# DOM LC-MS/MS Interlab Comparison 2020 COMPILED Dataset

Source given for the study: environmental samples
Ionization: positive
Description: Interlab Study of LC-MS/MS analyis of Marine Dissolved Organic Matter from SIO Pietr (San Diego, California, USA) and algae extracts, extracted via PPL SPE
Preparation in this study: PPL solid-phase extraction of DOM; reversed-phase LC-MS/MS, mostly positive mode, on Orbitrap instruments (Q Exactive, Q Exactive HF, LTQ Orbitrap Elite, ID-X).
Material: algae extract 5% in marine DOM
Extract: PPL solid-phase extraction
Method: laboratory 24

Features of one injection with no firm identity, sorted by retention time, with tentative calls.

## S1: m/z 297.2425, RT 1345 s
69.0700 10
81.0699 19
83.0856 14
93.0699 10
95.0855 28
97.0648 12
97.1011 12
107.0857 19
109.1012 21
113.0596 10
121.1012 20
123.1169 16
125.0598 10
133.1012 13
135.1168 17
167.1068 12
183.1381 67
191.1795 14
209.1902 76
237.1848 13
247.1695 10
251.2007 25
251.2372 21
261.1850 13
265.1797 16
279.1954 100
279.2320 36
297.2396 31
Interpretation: Composition C18H33O3+; not identified further. (p = 1.00).
Assigned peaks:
  m/z 297.2396 precursor
  m/z 279.2320 C18H31O2+ loss of H2O
  m/z 251.2372 C17H31O+ loss of CH2O2
  m/z 251.2007 C16H27O2+ loss of C2H6O
  m/z 237.1848 C15H25O2+ loss of C3H8O
  m/z 209.1902 C14H25O+ loss of C4H8O2
  m/z 191.1795 C14H23+
  m/z 183.1381 C11H19O2+
  m/z 167.1068 C10H15O2+
  m/z 135.1168 C10H15+
  m/z 133.1012 C10H13+
  m/z 125.0598 C7H9O2+
  m/z 123.1169 C9H15+
  m/z 121.1012 C9H13+
  m/z 113.0596 C6H9O2+
  m/z 109.1012 C8H13+
  m/z 107.0857 C8H11+
  m/z 97.1011 C7H13+
  m/z 97.0648 C6H9O+
  m/z 95.0855 C7H11+
  m/z 93.0699 C7H9+
  m/z 83.0856 C6H11+
  m/z 81.0699 C6H9+
  m/z 69.0700 C5H9+

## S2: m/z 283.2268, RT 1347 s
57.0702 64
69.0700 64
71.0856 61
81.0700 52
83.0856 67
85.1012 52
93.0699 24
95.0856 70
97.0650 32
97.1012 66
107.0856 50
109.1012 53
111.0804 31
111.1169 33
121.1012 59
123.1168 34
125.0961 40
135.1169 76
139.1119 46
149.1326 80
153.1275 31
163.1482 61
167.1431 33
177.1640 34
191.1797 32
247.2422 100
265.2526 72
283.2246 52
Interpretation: By mass alone: 167.1431 C11H19O+, 163.1482 C12H19+, 153.1275 C10H17O+, 149.1326 C11H17+, 139.1119 C9H15O+, 135.1169 C10H15+, 125.0961 C8H13O+, 123.1168 C9H15+, 121.1012 C9H13+, 111.1169 C8H15+, 111.0804 C7H11O+, 109.1012 C8H13+, 107.0856 C8H11+, 97.1012 C7H13+, 97.0650 C6H9O+, 95.0856 C7H11+, 93.0699 C7H9+, 85.1012 C6H13+, 83.0856 C6H11+, 81.0700 C6H9+, 71.0856 C5H11+, 69.0700 C5H9+, 57.0702 C4H9+.

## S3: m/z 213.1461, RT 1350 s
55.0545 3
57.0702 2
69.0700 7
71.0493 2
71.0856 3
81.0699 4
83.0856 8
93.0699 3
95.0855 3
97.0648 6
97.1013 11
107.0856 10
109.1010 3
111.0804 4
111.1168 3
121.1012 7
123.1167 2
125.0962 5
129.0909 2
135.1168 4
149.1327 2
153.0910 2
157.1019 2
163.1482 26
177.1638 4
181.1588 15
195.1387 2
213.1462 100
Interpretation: Tentative composition C10H22NaO3+. (p = 0.69).
Assigned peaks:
  m/z 213.1462 precursor
  m/z 135.1168 C10H15+ loss of H7NaO3
  m/z 129.0909 C7H13O2+ loss of C3H9NaO
  m/z 125.0962 C8H13O+ loss of C2H9NaO2
  m/z 123.1167 C9H15+ loss of CH7NaO3
  m/z 121.1012 C9H13+ loss of CH9NaO3
  m/z 111.1168 C8H15+
  m/z 111.0804 C7H11O+
  m/z 109.1010 C8H13+
  m/z 107.0856 C8H11+
  m/z 97.1013 C7H13+
  m/z 97.0648 C6H9O+
  m/z 95.0855 C7H11+
  m/z 93.0699 C7H9+
  m/z 83.0856 C6H11+
  m/z 81.0699 C6H9+
  m/z 71.0856 C5H11+
  m/z 71.0493 C4H7O+
  m/z 69.0700 C5H9+
  m/z 57.0702 C4H9+
  m/z 55.0545 C4H7+

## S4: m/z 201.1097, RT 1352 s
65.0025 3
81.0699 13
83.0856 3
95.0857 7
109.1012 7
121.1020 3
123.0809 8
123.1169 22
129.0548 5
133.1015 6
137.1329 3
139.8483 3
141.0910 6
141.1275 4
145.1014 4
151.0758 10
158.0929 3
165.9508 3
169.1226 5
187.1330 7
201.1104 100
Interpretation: Tentative composition C8H18NaO4+. This spectrum alone may not be enough to confirm it.

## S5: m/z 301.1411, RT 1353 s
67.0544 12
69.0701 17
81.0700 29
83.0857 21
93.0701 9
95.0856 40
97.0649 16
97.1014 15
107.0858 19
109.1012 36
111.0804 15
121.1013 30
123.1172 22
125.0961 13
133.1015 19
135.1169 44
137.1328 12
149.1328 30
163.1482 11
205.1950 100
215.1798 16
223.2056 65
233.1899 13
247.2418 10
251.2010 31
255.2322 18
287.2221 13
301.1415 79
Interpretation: Composition C16H22NaO4+; not identified further. Likely class: Benzene and substituted derivatives. Another ion of the same compound would help confirm this. (p = 0.94).
Assigned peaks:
  m/z 301.1415 precursor
  m/z 163.1482 C12H19+
  m/z 149.1328 C11H17+
  m/z 137.1328 C10H17+
  m/z 135.1169 C10H15+
  m/z 133.1015 C10H13+
  m/z 125.0961 C8H13O+
  m/z 123.1172 C9H15+
  m/z 121.1013 C9H13+
  m/z 111.0804 C7H11O+
  m/z 109.1012 C8H13+
  m/z 107.0858 C8H11+
  m/z 97.1014 C7H13+
  m/z 97.0649 C6H9O+
  m/z 95.0856 C7H11+
  m/z 93.0701 C7H9+
  m/z 83.0857 C6H11+
  m/z 81.0700 C6H9+
  m/z 69.0701 C5H9+
  m/z 67.0544 C5H7+

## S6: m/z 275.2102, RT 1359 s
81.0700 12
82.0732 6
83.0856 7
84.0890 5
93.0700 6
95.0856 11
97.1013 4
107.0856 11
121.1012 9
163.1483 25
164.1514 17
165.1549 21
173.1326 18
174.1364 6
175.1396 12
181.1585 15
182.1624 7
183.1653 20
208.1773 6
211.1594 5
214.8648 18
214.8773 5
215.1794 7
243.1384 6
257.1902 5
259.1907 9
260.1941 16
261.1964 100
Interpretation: By mass alone: 173.1326 C13H17+, 163.1483 C12H19+, 121.1012 C9H13+, 107.0856 C8H11+, 95.0856 C7H11+, 93.0700 C7H9+, 83.0856 C6H11+, 81.0700 C6H9+.

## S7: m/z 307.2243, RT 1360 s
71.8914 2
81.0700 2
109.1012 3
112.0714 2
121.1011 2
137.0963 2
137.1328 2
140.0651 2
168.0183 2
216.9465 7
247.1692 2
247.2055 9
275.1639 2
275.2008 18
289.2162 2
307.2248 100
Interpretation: Composition C17H32NaO3+; not identified further. Another ion of the same compound would help confirm this.

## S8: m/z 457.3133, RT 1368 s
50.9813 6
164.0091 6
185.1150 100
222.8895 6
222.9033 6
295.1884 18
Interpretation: No annotation.

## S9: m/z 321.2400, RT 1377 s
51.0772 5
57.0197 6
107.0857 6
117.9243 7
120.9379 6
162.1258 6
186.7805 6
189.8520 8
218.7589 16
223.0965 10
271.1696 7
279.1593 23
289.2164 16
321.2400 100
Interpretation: Composition C18H34NaO3+; not identified further. Another ion of the same compound would help confirm this.

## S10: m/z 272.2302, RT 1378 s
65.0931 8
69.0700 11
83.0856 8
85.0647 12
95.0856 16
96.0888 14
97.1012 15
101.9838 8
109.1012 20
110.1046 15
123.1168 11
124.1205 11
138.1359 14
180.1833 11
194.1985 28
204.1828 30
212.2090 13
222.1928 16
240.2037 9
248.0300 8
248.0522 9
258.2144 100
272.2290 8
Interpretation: Tentative composition C16H31O3+. The selected precursor is its M+1 isotope peak.

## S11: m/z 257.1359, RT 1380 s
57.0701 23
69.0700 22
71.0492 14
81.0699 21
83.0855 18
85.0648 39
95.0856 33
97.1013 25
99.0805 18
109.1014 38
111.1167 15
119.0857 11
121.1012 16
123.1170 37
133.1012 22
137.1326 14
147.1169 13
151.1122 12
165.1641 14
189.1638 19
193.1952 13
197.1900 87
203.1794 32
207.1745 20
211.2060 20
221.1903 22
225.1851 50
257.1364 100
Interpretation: By mass alone: 147.1169 C11H15+, 133.1012 C10H13+, 121.1012 C9H13+, 119.0857 C9H11+, 111.1167 C8H15+, 99.0805 C6H11O+, 97.1013 C7H13+, 95.0856 C7H11+, 85.0648 C5H9O+, 83.0855 C6H11+, 81.0699 C6H9+, 71.0492 C4H7O+, 69.0700 C5H9+, 57.0701 C4H9+.

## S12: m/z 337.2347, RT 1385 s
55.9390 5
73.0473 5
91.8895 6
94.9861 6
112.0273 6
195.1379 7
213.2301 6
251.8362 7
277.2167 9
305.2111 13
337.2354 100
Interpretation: Composition C18H34NaO4+; not identified further. Another ion of the same compound would help confirm this.

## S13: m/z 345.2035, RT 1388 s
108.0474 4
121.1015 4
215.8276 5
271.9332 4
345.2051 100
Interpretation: Tentative composition C19H30NaO4+. Another ion of the same compound would help confirm this.

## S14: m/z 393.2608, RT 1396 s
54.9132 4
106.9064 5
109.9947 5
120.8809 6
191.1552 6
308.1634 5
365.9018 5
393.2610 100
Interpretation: Tentative composition C21H38NaO5+. Another ion of the same compound would help confirm this.

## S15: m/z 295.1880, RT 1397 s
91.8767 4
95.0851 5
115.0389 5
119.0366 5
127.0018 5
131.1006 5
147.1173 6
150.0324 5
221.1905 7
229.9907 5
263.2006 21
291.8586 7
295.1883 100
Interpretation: Composition C15H28NaO4+; not identified further. Another ion of the same compound would help confirm this.

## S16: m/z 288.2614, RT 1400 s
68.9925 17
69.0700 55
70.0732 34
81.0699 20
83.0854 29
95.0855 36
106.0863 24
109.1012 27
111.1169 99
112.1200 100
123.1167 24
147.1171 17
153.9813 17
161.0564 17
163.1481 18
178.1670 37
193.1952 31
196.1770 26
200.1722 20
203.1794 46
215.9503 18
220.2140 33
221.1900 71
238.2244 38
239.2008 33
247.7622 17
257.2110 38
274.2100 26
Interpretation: Ion C17H35O3+, likely [M+H]+ of C17H34O3; structure open. The selected precursor is its M+1 isotope peak. (p = 0.84)

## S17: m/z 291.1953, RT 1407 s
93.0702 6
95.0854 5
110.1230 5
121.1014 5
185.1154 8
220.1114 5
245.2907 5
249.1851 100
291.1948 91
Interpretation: Tentative composition C18H27O3+. (p = 0.82).
Assigned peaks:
  m/z 291.1948 precursor
  m/z 249.1851 C16H25O2+ loss of C2H2O
  m/z 121.1014 C9H13+
  m/z 95.0854 C7H11+
  m/z 93.0702 C7H9+

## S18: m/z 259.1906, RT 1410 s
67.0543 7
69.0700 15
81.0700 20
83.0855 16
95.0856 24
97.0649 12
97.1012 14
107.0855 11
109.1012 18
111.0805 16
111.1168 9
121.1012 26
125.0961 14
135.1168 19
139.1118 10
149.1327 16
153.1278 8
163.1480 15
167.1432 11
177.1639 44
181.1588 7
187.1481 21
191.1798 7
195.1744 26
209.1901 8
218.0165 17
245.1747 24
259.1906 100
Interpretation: Likely Tetradecanedioic acid, O=C(O)CCCCCCCCCCCCC(=O)O or a close isomer (C14H26O4, [M+H]+). Likely class: Fatty Acyls. (p = 0.78).
Structure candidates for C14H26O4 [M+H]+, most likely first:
  Tetradecanedioic acid, O=C(O)CCCCCCCCCCCCC(=O)O 34%
  other 66%
Assigned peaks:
  m/z 259.1906 precursor
  m/z 245.1747 C13H25O4+ loss of CH2
  m/z 195.1744 C13H23O+ loss of CH2O2 + H2O
  m/z 187.1481 C14H19+ loss of H8O4
  m/z 181.1588 C12H21O+ loss of C2H6O3
  m/z 177.1639 C13H21+ loss of CH6O4
  m/z 167.1432 C11H19O+ loss of C3H8O3
  m/z 163.1480 C12H19+ loss of C2H8O4
  m/z 153.1278 C10H17O+
  m/z 149.1327 C11H17+
  m/z 139.1118 C9H15O+
  m/z 135.1168 C10H15+
  m/z 125.0961 C8H13O+
  m/z 121.1012 C9H13+
  m/z 111.1168 C8H15+
  m/z 111.0805 C7H11O+
  m/z 109.1012 C8H13+
  m/z 107.0855 C8H11+
  m/z 97.1012 C7H13+
  m/z 97.0649 C6H9O+
  m/z 95.0856 C7H11+
  m/z 83.0855 C6H11+
  m/z 81.0700 C6H9+
  m/z 69.0700 C5H9+
  m/z 67.0543 C5H7+

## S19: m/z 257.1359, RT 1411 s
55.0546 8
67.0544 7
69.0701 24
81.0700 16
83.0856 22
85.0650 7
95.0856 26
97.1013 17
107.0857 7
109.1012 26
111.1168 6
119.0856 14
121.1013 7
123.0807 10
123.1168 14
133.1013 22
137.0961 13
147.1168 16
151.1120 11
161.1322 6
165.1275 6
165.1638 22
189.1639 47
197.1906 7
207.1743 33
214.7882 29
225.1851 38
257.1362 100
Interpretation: By mass alone: 147.1168 C11H15+, 133.1013 C10H13+, 121.1013 C9H13+, 119.0856 C9H11+, 111.1168 C8H15+, 107.0857 C8H11+, 97.1013 C7H13+, 95.0856 C7H11+, 85.0650 C5H9O+, 83.0856 C6H11+, 81.0700 C6H9+, 69.0701 C5H9+, 67.0544 C5H7+, 55.0546 C4H7+.
